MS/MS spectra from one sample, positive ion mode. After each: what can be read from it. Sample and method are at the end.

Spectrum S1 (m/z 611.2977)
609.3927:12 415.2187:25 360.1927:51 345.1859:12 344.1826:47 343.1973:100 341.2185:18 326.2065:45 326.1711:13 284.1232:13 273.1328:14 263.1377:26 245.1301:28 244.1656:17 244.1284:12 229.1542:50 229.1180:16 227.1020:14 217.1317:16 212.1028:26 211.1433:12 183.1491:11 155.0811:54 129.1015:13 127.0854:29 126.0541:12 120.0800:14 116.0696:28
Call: Low-mass fragments fit 116.0696 C5H10NO2+. Observed at 315 s.

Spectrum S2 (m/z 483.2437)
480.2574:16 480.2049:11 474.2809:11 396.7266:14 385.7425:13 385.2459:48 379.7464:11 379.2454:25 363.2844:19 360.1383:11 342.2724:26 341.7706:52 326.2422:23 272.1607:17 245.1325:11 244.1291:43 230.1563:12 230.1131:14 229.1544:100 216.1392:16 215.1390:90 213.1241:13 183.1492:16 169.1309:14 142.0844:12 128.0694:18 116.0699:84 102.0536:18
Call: Low-mass fragments fit 116.0699 C5H10NO2+, 102.0536 C4H8NO2+. Observed at 316 s.

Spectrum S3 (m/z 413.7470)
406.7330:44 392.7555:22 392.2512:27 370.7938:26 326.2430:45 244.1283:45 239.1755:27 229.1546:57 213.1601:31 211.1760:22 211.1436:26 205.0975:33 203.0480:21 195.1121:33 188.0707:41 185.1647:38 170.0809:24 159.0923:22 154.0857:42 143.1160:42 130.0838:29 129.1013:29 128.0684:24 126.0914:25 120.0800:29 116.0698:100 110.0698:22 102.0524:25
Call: Low-mass fragments fit 116.0698 C5H10NO2+. Observed at 320 s.

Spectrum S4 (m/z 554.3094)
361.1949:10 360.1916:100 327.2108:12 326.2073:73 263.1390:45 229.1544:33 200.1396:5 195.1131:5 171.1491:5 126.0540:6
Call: Best ion formula, uncertain: C26H44N5O8+. This scan alone may not settle the call. (p = 0.64). Observed at 324 s.
Fragment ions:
126.0540 C6H8NO2+
171.1491 C9H19N2O+
195.1131 C10H15N2O2+
229.1544 C11H21N2O3+

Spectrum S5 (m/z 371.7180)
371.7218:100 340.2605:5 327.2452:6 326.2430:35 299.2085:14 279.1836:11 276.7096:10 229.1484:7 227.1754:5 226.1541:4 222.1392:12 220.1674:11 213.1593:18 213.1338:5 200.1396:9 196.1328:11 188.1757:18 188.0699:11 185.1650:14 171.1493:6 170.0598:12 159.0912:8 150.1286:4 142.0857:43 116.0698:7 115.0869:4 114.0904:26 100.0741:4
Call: Low-mass fragments fit 150.1286 C10H16N+, 116.0698 C5H10NO2+, 115.0869 C5H11N2O+. Observed at 329 s.

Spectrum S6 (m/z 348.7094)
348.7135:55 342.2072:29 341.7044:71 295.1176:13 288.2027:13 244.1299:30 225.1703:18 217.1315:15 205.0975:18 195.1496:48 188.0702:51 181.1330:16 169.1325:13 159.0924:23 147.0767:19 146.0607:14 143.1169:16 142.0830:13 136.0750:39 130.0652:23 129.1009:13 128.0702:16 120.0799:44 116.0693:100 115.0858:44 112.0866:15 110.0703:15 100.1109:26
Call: Low-mass fragments fit 116.0693 C5H10NO2+, 115.0858 C5H11N2O+, 100.1109 C6H14N+. Observed at 334 s.

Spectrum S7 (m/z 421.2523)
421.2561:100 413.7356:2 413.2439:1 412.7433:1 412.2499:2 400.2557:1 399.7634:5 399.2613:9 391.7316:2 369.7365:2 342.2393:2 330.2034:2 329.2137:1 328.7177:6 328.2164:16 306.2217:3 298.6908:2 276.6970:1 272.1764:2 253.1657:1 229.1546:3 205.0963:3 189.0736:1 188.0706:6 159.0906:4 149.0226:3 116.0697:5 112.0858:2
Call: Low-mass fragments fit 116.0697 C5H10NO2+. Observed at 340 s.

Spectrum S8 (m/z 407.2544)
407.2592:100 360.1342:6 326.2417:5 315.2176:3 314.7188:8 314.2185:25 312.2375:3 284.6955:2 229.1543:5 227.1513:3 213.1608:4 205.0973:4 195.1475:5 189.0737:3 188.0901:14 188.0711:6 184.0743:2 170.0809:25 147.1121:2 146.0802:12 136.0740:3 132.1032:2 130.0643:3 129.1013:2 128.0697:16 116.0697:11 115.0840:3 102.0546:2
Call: Low-mass fragments fit 116.0697 C5H10NO2+, 115.0840 C5H11N2O+, 102.0546 C4H8NO2+. Observed at 341 s.

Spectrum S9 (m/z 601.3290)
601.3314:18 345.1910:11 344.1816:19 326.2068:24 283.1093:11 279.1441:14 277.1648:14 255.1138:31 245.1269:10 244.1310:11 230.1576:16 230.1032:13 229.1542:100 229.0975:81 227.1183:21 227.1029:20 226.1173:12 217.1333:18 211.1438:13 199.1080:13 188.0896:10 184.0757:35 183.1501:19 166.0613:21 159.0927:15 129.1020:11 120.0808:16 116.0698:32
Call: Low-mass fragments fit 116.0698 C5H10NO2+. Observed at 342 s.

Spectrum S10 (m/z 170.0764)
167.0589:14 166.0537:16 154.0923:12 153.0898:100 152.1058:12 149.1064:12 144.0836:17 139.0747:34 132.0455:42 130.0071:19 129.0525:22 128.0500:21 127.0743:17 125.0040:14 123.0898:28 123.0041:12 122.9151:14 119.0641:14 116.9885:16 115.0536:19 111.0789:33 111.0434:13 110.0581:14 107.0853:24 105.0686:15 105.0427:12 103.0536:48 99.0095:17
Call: Not annotated. Observed at 346 s.

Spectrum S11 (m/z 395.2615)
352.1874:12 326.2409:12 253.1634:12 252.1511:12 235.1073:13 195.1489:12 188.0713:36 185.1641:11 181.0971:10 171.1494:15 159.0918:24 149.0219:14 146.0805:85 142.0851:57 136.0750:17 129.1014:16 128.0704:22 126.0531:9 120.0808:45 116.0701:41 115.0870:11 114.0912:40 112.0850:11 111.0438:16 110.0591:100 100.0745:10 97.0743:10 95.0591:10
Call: Low-mass fragments fit 116.0701 C5H10NO2+, 115.0870 C5H11N2O+. Observed at 348 s.

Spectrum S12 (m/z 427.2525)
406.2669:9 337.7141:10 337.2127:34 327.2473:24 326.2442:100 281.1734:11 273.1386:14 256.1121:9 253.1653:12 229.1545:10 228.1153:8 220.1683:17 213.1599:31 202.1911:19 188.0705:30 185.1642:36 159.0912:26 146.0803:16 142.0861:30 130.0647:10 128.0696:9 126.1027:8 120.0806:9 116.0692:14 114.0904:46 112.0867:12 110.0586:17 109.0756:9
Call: Low-mass fragments fit 116.0692 C5H10NO2+. Observed at 353 s.

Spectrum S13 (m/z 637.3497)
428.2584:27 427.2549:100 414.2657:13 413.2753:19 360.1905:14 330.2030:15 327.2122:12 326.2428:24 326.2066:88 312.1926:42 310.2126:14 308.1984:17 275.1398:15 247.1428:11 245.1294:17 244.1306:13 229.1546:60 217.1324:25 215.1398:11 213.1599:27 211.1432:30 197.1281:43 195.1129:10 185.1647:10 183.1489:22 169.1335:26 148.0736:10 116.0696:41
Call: Low-mass fragments fit 116.0696 C5H10NO2+. Observed at 353 s.

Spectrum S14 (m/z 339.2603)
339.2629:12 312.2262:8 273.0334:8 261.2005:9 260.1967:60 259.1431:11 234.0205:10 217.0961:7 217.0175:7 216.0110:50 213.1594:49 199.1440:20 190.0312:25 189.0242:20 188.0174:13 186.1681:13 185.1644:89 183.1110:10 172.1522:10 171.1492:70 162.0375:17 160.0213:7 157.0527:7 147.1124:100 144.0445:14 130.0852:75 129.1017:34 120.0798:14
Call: Tentative formulas, best first: C19H35N2O3+ (66% of fragment height). Observed at 368 s.

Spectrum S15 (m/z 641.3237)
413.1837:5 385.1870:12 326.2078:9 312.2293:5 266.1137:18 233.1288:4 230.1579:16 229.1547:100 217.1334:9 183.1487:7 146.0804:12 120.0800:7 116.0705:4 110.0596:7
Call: Not annotated. Observed at 371 s.

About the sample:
Sample origin: Photorhabdus or Xenorhabdus
Instrument: impact
Preparation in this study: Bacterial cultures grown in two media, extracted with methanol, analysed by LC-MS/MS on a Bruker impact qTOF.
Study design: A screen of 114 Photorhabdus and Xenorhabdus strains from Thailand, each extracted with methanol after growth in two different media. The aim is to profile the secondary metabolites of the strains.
Method: Bruker impact qTOF LC-MS/MS
Extract: methanol
Material: bacterial culture extract
Title: PhotoXeno Thai screen
